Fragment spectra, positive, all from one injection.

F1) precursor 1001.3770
501.193; 106 | 481.190; 63 | 389.139; 145 | 369.135; 111 | 361.146; 169 | 359.150; 97 | 341.149; 90 = C22H20F3+ | 333.167; 180 | 331.153; 62 | 321.150; 60 | 315.163; 77 | 314.163; 174 | 313.160; 950 | 311.165; 60 | 296.155; 91 | 295.150; 308 | 294.158; 215 | 293.155; 1000 | 276.148; 101 | 275.144; 337 | 265.158; 363 | 251.144; 80 | 205.065; 263 | 185.060; 64 | 179.085; 117 = C14H11+ | 171.080; 92 = C12H11O+ | 121.063; 138 | 109.098; 72
ID: Ion formula probably C50H63F6O10S2+. tR 443 s.
Structure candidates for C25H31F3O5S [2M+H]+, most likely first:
Fluticasone propionate, CCC(=O)OC1(C(=O)SCF)C(C)CC2C3CC(F)C4=CC(=O)C=CC4(C)C3(F)C(O)CC21C, p=30%
CCC(=O)OC1(C(=O)SCF)C(CF)CC2C3CCC4=CC(=O)C=CC4(C)C3(F)C(O)CC21C, p=4%
not listed, p=66%

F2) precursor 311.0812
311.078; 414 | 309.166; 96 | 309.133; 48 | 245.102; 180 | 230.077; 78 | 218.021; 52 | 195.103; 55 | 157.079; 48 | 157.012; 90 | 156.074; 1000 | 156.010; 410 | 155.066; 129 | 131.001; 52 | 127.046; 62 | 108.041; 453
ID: Ion formula probably C12H15N4O4S+. A better scan would help confirm this. tR 274 s.

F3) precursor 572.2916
391.204; 56 = C12H31N4O10+ loss of C13H11N | 298.144; 31 | 278.112; 73 = C13H16N3O4+ | 277.152; 29 | 259.144; 31 | 251.121; 58 | 250.119; 427 = C12H16N3O3+ | 249.162; 41 = C19H21+ | 245.077; 287 = C9H13N2O6+ | 233.092; 74 = C12H13N2O3+ | 230.158; 170 | 229.154; 1000 = C11H21N2O3+ | 227.067; 126 | 226.115; 43 | 217.082; 170 = C8H13N2O5+ | 205.095; 40 | 199.071; 115 = C8H11N2O4+ | 182.081; 57 = C9H12NO3+ | 181.061; 59 | 146.057; 50 | 137.074; 48 | 136.073; 253 | 129.099; 42 | 120.077; 40 = C3H10N3O2+ | 102.051; 55 | 86.091; 98 | 72.075; 58 | 70.061; 133
ID: C25H42N5O10+; most likely C25H41N5O10 as [M+H]+. No structure assigned. A better scan would help confirm this. tR 221 s.

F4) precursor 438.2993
438.299; 37 = C21H45NO6P+ (precursor) | 420.289; 30 | 364.260; 63 = C18H39NO4P+ loss of C3H6O2 | 285.297; 37 | 284.296; 196 | 267.287; 193 | 266.285; 1000 = C18H36N+ loss of C3H9O6P | 237.112; 23 | 193.083; 27 | 155.010; 65 = C3H8O5P+ | 109.098; 20 | 98.981; 44 | 95.083; 23 | 84.079; 21
ID: Tentatively the lipid LPE O-16:1 (C21H44NO6P, [M+H]+). Another ion of the same compound would help confirm this. tR 475 s.

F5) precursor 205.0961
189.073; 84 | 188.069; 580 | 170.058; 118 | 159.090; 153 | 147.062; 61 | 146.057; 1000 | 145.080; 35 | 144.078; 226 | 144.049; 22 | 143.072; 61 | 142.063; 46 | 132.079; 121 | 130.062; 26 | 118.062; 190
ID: Losses from the precursor: NH3 to 188.069, H2O + NH3 to 170.058, CH2O2 to 159.090. No formula scored well. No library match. tR 92 s.

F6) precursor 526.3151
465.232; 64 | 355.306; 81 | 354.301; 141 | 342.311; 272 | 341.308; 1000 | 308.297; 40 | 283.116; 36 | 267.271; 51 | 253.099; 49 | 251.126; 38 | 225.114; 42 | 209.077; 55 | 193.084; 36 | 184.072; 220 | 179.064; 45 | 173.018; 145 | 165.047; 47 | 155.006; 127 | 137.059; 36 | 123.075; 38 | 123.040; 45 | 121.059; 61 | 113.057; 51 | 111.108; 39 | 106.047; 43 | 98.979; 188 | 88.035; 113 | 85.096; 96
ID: The ion is C24H49NO9P+. tR 505 s.

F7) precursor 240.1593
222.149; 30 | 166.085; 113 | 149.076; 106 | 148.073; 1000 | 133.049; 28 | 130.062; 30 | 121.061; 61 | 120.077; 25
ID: Ion formula probably C13H22NO3+. Another ion of the same compound would help confirm this. Some main peaks are unassigned, so the spectrum may be mixed. tR 92 s.

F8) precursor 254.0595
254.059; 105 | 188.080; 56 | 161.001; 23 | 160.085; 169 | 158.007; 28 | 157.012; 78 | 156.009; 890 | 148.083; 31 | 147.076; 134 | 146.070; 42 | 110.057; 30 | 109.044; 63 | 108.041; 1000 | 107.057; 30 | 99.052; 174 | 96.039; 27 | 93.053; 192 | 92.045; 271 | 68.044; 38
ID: C10H12N3O3S+; most likely C10H11N3O3S as [M+H]+. No structure assigned. Likely class: Benzene and substituted derivatives. A better scan would help confirm this. tR 234 s.

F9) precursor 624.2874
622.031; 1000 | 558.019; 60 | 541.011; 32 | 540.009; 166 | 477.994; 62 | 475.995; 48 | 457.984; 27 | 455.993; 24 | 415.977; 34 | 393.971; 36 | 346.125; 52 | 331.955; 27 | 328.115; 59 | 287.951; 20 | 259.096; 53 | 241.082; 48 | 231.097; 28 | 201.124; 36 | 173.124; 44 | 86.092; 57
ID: Ion formula probably C28H42N5O11+. A better scan would help confirm this. Some main peaks are unassigned, so the spectrum may be mixed. tR 243 s.

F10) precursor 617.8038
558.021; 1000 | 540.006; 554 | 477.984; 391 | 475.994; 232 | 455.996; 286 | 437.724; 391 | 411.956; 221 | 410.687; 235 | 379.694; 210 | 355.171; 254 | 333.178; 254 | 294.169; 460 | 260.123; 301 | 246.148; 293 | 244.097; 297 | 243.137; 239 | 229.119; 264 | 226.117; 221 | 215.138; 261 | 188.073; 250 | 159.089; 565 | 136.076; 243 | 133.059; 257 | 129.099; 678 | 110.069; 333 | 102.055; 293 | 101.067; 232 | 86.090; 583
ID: By mass alone: 136.076 C8H10NO+, 102.055 C4H8NO2+. Commonly read as 136.076 (tyrosine immonium), though other structures fit. No formula scored well. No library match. tR 226 s.

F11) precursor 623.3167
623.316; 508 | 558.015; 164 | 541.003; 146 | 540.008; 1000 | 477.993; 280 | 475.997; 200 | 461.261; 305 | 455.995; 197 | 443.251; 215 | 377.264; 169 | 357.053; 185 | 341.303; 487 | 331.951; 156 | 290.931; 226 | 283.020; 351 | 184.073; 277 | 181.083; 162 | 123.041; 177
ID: Ion formula probably C27H53NaO12P+. A better scan would help confirm this. tR 502 s.

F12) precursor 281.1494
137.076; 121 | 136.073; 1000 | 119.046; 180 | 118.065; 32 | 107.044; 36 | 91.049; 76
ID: Ion formula probably C14H21N2O4+. tR 86 s.

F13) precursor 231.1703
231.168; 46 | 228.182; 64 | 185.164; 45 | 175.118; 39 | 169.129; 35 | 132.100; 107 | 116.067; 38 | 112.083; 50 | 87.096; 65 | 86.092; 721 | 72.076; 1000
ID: C11H23N2O3+; most likely C11H22N2O3 as [M+H]+. No structure assigned. Some main peaks are unassigned, so the spectrum may be mixed. tR 92 s.

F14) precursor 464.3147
390.282; 109 | 310.313; 231 | 293.302; 223 | 292.300; 1000 = C20H38N+ loss of C3H9O6P | 205.080; 63 | 155.006; 79 | 139.005; 50 | 123.039; 60 | 121.061; 64 | 109.097; 78 | 98.981; 87 | 84.077; 90
ID: [M+H]+ of LPE O-18:2, C23H46NO6P. A better scan would help confirm this. tR 486 s.

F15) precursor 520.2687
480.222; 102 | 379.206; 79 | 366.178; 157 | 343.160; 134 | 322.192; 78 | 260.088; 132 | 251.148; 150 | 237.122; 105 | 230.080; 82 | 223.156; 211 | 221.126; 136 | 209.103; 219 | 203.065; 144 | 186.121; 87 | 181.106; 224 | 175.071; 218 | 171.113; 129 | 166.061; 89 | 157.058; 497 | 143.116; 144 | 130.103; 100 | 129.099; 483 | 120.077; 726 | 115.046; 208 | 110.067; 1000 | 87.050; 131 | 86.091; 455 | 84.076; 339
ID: No formula scored well. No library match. tR 247 s.

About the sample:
Source: Homo sapiens
Acquired on: maXis
Material: sputum
Clinical group: cystic fibrosis
Method: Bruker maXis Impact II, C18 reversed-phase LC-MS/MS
Extract: ethyl acetate and methanol
Title: Longitudinal CF Sputum Samples
MassIVE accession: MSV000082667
